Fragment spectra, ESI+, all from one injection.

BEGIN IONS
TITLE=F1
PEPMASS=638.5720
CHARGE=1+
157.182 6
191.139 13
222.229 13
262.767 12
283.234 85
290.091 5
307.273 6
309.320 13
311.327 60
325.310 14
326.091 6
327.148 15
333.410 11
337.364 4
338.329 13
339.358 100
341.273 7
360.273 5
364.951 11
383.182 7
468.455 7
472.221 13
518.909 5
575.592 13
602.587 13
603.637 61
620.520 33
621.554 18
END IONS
Tentative composition C39H76NO5+. This scan alone may not settle the call. Some main peaks are unassigned, so the spectrum may be mixed. tR 892 s.

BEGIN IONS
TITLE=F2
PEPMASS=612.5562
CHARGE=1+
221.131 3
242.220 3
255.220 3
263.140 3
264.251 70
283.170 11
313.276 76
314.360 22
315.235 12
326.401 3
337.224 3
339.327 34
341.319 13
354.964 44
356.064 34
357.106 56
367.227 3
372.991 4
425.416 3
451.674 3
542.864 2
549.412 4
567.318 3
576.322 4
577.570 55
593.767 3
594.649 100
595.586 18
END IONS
Tentative composition C37H74NO5+. Some main peaks are unassigned, so the spectrum may be mixed. tR 940 s.

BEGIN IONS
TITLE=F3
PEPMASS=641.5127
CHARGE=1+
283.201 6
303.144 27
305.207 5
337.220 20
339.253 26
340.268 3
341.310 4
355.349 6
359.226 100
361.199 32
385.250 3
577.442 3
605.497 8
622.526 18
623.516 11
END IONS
Tentative composition C41H69O5+. Another ion of the same compound would help confirm this. Some main peaks are unassigned, so the spectrum may be mixed. tR 943 s.

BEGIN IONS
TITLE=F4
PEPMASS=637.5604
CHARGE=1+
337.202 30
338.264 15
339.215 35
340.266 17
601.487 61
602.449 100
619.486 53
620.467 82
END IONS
Tentative composition C39H74NO5+. The selected precursor is its M+1 isotope peak. tR 944 s.

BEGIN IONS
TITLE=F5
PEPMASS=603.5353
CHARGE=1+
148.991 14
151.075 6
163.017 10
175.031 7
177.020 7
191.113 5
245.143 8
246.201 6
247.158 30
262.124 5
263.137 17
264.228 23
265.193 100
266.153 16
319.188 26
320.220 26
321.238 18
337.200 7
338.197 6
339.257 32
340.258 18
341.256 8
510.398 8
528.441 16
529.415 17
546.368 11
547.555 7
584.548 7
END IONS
Tentative composition C39H71O4+. tR 946 s.

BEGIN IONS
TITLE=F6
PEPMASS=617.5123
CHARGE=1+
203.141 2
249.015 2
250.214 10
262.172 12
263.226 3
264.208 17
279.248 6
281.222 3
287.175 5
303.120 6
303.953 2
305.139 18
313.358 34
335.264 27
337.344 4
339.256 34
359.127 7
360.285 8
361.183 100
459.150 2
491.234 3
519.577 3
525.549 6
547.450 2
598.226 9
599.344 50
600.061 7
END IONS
Tentative composition C39H69O5+. Some main peaks are unassigned, so the spectrum may be mixed. tR 954 s.

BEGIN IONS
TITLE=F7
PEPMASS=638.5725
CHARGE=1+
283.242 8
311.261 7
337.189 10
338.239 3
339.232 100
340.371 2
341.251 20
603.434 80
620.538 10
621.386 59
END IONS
Tentative composition C39H76NO5+. This scan alone may not settle the call. Some main peaks are unassigned, so the spectrum may be mixed. tR 956 s.

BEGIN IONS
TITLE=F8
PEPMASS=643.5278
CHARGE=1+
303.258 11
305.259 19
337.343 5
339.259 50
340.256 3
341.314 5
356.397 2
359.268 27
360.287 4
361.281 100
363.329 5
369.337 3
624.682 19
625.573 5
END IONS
Tentative composition C41H71O5+. Another ion of the same compound would help confirm this. Some main peaks are unassigned, so the spectrum may be mixed. tR 965 s.

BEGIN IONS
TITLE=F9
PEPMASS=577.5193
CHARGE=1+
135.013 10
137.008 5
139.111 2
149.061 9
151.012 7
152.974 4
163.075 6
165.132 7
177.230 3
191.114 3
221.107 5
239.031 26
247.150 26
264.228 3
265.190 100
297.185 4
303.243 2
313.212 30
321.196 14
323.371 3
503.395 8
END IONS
Tentative composition C37H69O4+. Some main peaks are unassigned, so the spectrum may be mixed. tR 989 s.

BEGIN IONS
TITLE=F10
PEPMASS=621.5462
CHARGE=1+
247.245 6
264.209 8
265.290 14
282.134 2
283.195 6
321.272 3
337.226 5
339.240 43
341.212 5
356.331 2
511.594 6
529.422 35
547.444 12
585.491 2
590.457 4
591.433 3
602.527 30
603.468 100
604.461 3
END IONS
Tentative composition C39H73O5+. Another ion of the same compound would help confirm this. Some main peaks are unassigned, so the spectrum may be mixed. tR 1009 s.

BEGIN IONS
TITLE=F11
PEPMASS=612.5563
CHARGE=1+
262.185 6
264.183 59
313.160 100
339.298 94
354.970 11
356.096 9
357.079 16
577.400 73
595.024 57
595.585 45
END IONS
Tentative composition C37H74NO5+. This scan alone may not settle the call. Some main peaks are unassigned, so the spectrum may be mixed. tR 1012 s.

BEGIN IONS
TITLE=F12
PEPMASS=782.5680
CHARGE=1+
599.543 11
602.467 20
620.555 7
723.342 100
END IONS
Tentative composition C44H81NO8P+. Some main peaks are unassigned, so the spectrum may be mixed. tR 1013 s.

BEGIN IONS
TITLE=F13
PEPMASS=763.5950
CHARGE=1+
183.956 100
185.074 44
185.995 26 C6H5NO4P+
187.079 4
483.325 4
485.446 3
619.501 6
END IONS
A weak lead: PC 33:1, C41H80NO8P, [M+NH4]+. tR 1018 s.

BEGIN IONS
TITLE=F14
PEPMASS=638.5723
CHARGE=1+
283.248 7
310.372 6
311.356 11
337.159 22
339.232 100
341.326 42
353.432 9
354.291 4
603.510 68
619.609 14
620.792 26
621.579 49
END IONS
Tentative composition C39H76NO5+. This scan alone may not settle the call. tR 1023 s.

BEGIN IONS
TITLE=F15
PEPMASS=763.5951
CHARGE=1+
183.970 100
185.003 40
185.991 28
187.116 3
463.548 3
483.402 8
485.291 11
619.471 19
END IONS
Tentative composition C41H84N2O8P+. Some main peaks are unassigned, so the spectrum may be mixed. tR 1032 s.

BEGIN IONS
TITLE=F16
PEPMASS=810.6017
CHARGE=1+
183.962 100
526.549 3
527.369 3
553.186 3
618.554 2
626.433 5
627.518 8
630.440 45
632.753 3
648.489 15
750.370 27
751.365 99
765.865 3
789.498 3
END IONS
Tentative composition C46H85NO8P+. Some main peaks are unassigned, so the spectrum may be mixed. tR 1040 s.

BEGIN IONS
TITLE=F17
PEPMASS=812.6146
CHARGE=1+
184.072 100 C5H15NO4P+
185.126 7
186.138 3
208.001 25 C5H7NO6P+
264.334 7
311.271 4
410.230 2
463.276 3
479.136 2
528.264 4
529.260 4
556.537 6
595.175 5
605.517 9 C38H69O5+
612.578 2
627.125 2
627.782 5
631.450 6
632.559 14
649.521 7
650.542 6
714.603 10 C45H80NO5+ (loss of CH7O3P)
725.540 8
753.588 4
767.035 2
END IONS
Likely the lipid PC 38:3 (C46H86NO8P, [M+H]+). tR 1041 s.

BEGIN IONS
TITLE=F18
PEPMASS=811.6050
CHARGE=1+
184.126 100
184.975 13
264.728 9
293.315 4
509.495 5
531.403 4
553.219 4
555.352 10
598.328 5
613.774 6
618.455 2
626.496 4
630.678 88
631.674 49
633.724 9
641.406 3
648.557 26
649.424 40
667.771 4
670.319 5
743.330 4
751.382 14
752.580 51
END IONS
Tentative composition C46H85NO8P+. The selected precursor is its M+1 isotope peak. tR 1047 s.

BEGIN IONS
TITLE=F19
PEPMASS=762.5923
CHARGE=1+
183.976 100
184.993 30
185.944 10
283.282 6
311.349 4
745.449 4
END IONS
Tentative composition C42H83NO8P+. The selected precursor is its M+2 isotope peak. tR 1056 s.

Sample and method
Organism: Mus musculus
Acquired on: LTQ-FT Thermo Scientific
Study design: Lipid droplets were isolated from hepatocytes of mice that were fed normal chow, fasted, or fed a high-fat diet. Lipidomic profiles of triacylglycerols and phospholipids were compared to see how nutritional stress changes the lipid droplet lipidome.
Material: hepatocyte lipid droplets
Method: TG positive mode LC-MS, LTQ ion trap
Genotype: wild type
Treatment: fasted, normal chow diet
Study: MetaboLights MTBLS26 - GNPS Lipidomic analysis of lipid droplets from murine hepatocytes reveals distinct signatures for nutritional stress.
Repository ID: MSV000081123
